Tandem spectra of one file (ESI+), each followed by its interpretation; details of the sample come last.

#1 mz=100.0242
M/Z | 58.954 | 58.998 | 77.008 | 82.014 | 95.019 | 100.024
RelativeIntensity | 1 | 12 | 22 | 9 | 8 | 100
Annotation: Probably not a sample metabolite as such: magnesium adduct ion, MgC2H6NO2+. Estimated probability 0.88. Retention time: 0.2 min.

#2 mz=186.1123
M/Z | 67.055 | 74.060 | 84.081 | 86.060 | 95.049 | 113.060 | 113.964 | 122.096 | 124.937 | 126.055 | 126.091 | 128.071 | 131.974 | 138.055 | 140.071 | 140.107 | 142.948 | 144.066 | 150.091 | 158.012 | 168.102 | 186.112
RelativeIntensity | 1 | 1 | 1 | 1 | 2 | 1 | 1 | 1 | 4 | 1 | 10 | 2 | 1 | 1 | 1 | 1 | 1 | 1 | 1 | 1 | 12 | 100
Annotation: C9H16NO3+; most likely C9H15NO3 as [M+H]+. No structure assigned. Estimated probability 0.83. Retention time: 0.4 min.
Peaks:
  67.055 C5H7+ loss of C4H9NO3
  74.060 C3H8NO+ loss of C6H8O2
  84.081 C5H10N+ loss of C4H6O3
  86.060 C4H8NO+ loss of C5H8O2
  95.049 C6H7O+ loss of C3H9NO2
  113.060 C6H9O2+ loss of C3H7NO
  122.096 C8H12N+ loss of CH2O2 + H2O
  126.055 C6H8NO2+ loss of C3H8O
  126.091 C7H12NO+ loss of C2H4O2
  128.071 C6H10NO2+ loss of C3H6O
  138.055 C7H8NO2+ loss of C2H8O
  140.071 C7H10NO2+ loss of C2H6O
  140.107 C8H14NO+ loss of CH2O2
  144.066 C6H10NO3+ loss of C3H6
  150.091 C9H12NO+ loss of 2 H2O
  168.102 C9H14NO2+ loss of H2O
  186.112 C9H16NO3+ (precursor)
Structure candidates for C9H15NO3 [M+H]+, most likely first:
  Ecgonine, CN1C2CCC1C(C(=O)O)C(O)C2 (0.37)
  2-[(1R,5S)-3-oxa-9-azabicyclo[3.3.1]nonan-7-yl]acetic acid, O=C(O)CC1CC2COCC(C1)N2 (0.06)
  other (0.57)

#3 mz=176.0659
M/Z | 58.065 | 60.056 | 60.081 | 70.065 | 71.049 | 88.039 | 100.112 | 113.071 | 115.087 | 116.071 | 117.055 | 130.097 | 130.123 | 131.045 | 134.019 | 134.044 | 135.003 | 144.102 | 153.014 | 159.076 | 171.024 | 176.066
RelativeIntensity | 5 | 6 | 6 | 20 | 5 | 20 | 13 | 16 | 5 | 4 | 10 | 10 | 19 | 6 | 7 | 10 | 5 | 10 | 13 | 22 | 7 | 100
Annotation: Ion formula probably C5H10N3O4+. The call may need more than this one scan. Retention time: 0.4 min.

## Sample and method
Sample origin: Homo sapiens
MS platform: Q Exactive
Preparation in this study: Positive mode LC-MS/MS on Q Exactive with C8, C18 or polar C18 columns.
Method: positive mode, C18 column, Q Exactive
Project: HIV-Associated Neurocognitive Disorder Column Test
Tags: HIV, plasma, CSF, C18, C18 polar
